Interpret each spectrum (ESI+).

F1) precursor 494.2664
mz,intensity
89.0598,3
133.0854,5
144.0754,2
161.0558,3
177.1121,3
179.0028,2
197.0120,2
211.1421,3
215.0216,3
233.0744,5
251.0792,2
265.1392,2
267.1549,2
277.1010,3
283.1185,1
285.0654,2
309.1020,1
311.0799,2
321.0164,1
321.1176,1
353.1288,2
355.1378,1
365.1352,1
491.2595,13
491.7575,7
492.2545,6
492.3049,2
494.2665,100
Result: Small ions: 144.0754 C5H10N3O2+, 89.0598 C4H9O2+. Often a marker: 89.0598 (polyethylene glycol unit); isomers are possible. Eluted at 232 s.

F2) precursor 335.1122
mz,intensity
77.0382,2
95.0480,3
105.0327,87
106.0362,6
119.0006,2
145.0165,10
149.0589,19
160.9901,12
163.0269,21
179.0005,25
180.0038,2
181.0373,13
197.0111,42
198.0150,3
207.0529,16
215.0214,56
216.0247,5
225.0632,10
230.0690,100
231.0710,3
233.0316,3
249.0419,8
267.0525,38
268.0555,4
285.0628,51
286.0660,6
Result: Reads as metal adduct ion. Eluted at 221 s.

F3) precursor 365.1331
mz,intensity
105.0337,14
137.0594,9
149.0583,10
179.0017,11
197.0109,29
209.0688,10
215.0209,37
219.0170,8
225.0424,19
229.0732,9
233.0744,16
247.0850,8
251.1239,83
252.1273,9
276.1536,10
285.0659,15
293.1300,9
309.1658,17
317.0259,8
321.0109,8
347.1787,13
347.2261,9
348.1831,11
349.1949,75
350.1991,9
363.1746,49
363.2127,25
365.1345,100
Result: Ion formula probably C20H22NaO5+. Another ion of the same compound would help confirm this. Eluted at 233 s.

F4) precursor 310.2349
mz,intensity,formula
81.0685,7,C6H9+
95.0852,6,C7H11+
99.0782,6,
101.0587,8,C5H9O2+
105.0356,6,
105.0688,8,C8H9+
107.0480,6,C7H7O+
107.0857,9,C8H11+
109.0984,8,
119.0826,6,
133.0986,5,
135.1155,8,C10H15+
137.0932,6,
138.1261,14,C9H16N+
147.0794,6,C10H11O+
151.1097,6,
192.1401,7,C12H18NO+
261.0986,9,
263.0812,7,
264.2267,10,
272.1979,6,
274.2134,7,
290.2093,8,
292.2245,100,C18H30NO2+ (loss of H2O)
293.2274,20,
308.1555,6,
308.2210,7,
310.2343,65,
Result: Ion formula probably C18H32NO3+. A better scan would help confirm this. Eluted at 245 s.

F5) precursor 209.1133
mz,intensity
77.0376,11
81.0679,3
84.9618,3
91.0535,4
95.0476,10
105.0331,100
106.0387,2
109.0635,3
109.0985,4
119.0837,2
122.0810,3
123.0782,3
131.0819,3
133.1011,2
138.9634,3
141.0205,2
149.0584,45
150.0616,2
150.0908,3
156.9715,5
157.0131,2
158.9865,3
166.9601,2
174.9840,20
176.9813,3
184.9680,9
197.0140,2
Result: Ion formula probably C10H18NaO3+. This spectrum alone may not be enough to confirm it. Eluted at 242 s.

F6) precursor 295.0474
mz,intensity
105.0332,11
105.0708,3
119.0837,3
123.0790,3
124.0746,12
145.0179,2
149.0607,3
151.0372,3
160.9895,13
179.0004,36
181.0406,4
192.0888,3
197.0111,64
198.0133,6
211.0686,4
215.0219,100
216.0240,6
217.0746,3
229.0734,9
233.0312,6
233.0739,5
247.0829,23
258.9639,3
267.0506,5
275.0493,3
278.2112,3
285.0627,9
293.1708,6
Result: Reads as metal adduct ion. Eluted at 225 s.

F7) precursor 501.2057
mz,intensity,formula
107.0484,15,
108.0513,2,
133.0652,3,C9H9O+
158.9968,4,
177.0064,3,
178.0629,2,
181.0473,2,C7H10NaO4+
185.0460,4,C8H9O5+
207.0313,2,C10H7O5+
223.0389,1,
225.0436,2,
249.0425,1,C12H9O6+
259.0896,2,
261.1092,2,C13H18NaO4+
267.1207,1,
268.0954,13,
269.0981,2,
283.1539,1,
291.0887,5,C15H15O6+
291.1176,2,C14H20NaO5+
292.0930,2,
301.0940,3,C13H17O8+
309.0973,3,
319.1023,2,
355.1180,3,C18H20NaO6+
499.1953,2,
499.2574,3,
501.2062,100,precursor
Result: Ion C25H34NaO9+, likely [M+Na]+ of C25H34O9; structure open. Eluted at 217 s.
Chance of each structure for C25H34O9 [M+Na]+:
OCC1OC(OC(CCc2ccc(O)cc2)CC(O)CCc2ccc(O)cc2)C(O)C(O)C1O, p=0.51
something else, p=0.49

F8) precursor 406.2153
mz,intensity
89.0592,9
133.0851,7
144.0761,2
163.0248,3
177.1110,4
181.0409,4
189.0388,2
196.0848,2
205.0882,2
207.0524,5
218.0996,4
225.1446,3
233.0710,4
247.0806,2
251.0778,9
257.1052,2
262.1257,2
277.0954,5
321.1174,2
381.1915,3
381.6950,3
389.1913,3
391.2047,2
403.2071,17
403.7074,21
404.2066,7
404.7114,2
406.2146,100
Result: Precursor loses NH3 to 389.1913. Small ions: 89.0592 C4H9O2+. Often a marker: 89.0592 (polyethylene glycol unit); isomers are possible. Eluted at 218 s.

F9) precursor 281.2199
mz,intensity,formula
151.1215,4,
152.1297,14,
165.1374,7,C10H17N2+
235.2148,20,C15H27N2+ (loss of CH2O2)
236.2182,3,
263.2094,100,C16H27N2O+ (loss of H2O)
264.2127,15,
281.2202,65,precursor
Result: Ion formula probably C16H29N2O2+. Eluted at 246 s.

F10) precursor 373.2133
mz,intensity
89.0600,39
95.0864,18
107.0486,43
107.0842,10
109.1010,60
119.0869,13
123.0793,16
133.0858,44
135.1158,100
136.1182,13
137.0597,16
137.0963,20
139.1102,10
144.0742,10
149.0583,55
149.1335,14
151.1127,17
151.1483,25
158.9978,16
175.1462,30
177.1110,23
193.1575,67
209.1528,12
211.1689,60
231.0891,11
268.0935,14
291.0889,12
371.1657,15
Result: Small ions: 149.1335 C11H17+, 95.0864 C7H11+, 89.0600 C4H9O2+. Often a marker: 89.0600 (polyethylene glycol unit); isomers are possible. Eluted at 215 s.

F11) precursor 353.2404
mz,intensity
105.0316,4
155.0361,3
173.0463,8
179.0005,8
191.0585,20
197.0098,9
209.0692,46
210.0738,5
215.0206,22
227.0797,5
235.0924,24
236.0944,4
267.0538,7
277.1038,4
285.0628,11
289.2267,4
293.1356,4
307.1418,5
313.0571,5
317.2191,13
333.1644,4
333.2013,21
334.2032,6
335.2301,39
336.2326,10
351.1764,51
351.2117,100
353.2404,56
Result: Ion formula probably C19H33N2O4+. A better scan would help confirm this. Much of the strong signal is not assigned to this ion. Eluted at 231 s.

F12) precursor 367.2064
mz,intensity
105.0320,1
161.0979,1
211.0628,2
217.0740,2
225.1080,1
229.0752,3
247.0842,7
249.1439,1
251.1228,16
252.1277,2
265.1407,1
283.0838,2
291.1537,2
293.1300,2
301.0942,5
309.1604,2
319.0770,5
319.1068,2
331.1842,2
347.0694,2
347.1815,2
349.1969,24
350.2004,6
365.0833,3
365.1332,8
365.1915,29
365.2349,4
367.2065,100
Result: Ion formula probably C18H32NaO6+. A better scan would help confirm this. Eluted at 227 s.

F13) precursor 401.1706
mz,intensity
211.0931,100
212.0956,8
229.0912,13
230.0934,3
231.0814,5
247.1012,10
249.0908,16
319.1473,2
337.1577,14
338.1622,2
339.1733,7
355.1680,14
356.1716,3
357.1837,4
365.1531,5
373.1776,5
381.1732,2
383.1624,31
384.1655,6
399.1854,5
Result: Precursor loses H2O to 383.1624, CH2O2 to 355.1680, CH2O2 + H2O to 337.1577. Eluted at 211 s.

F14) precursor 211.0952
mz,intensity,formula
77.0378,9,C6H5+
79.0546,4,
84.9590,4,
91.0533,4,
93.0691,4,
95.0483,16,C6H7O+
95.0858,3,
99.0438,3,
105.0330,100,C7H5O+
105.0686,3,
106.0345,4,
107.0834,3,
117.0688,3,
133.0139,2,
149.0586,51,C9H9O2+ (loss of C2H6O2)
150.0618,6,
174.9831,2,
209.1997,2,
Result: [M+H]+ of C11H14O4; best candidate, uncertain: 2-(2-Hydroxyethoxy)ethyl benzoate, O=C(OCCOCCO)c1ccccc1. Likely class: Benzene and substituted derivatives. A better scan would help confirm this. Eluted at 247 s.
Chance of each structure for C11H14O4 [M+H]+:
2-(2-Hydroxyethoxy)ethyl benzoate, O=C(OCCOCCO)c1ccccc1, p=0.60
something else, p=0.40

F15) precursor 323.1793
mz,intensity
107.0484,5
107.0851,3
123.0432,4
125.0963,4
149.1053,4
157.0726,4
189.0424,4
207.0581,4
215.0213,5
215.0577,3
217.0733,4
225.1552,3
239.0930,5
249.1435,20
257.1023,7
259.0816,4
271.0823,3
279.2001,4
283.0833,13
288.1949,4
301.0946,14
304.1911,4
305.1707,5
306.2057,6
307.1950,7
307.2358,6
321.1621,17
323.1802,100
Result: Ion formula probably C16H28NaO5+. A better scan would help confirm this. Eluted at 247 s.

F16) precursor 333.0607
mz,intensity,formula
105.0327,30,
107.0842,6,
149.0580,70,C7H10NaO2+
150.0621,13,
155.0384,6,
173.0468,11,
177.0503,8,C9H9N2S+
179.0015,7,
181.0483,12,
191.0577,29,
197.0083,19,
209.0681,52,
215.0222,28,
229.0699,6,
233.0779,13,
247.0817,8,
250.9362,6,
251.0917,18,C12H12N4NaO+ (loss of H2O3S)
257.1288,12,
263.0757,6,
265.1397,7,
267.1512,10,
285.0620,5,
285.1195,9,
311.0786,5,
331.1489,12,
331.2072,15,
333.0601,100,precursor
Result: [M+Na]+ of C12H14N4O4S, probably Sulfadimethoxine, COc1cc(NS(=O)(=O)c2ccc(N)cc2)nc(OC)n1. Likely class: Benzene and substituted derivatives. Another ion of the same compound would help confirm this. Eluted at 232 s.

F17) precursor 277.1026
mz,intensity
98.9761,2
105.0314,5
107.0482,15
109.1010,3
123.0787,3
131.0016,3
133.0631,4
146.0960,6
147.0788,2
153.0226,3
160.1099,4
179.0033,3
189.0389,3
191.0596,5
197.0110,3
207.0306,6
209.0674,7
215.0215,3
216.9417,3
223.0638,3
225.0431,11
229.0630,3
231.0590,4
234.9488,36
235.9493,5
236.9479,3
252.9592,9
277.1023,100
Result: Reads as inorganic or metal-containing ion. A better scan would help confirm this. Eluted at 235 s.

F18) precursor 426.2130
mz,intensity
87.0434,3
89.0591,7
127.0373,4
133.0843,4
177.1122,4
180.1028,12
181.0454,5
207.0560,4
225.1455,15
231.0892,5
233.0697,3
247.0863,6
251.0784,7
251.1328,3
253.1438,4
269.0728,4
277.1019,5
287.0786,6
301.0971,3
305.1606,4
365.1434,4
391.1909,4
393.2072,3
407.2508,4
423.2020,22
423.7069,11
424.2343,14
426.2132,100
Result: Small ions: 89.0591 C4H9O2+, 87.0434 C4H7O2+. Often a marker: 89.0591 (polyethylene glycol unit); isomers are possible. Eluted at 218 s.

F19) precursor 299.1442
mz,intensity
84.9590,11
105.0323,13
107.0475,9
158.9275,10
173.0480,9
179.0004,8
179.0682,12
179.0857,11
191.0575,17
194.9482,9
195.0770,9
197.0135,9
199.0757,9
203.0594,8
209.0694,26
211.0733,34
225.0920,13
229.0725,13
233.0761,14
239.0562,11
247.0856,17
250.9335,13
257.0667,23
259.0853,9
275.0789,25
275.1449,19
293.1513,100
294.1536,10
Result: Reads as metal adduct ion. Eluted at 231 s.

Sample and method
Species: Homo sapiens
Acquired on: impact
Extract: methanol-water (1:1)
Method: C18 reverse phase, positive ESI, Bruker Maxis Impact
Material: feces
Clinical group: type 1 diabetes
Title: SEED Grants - - Fecal
MassIVE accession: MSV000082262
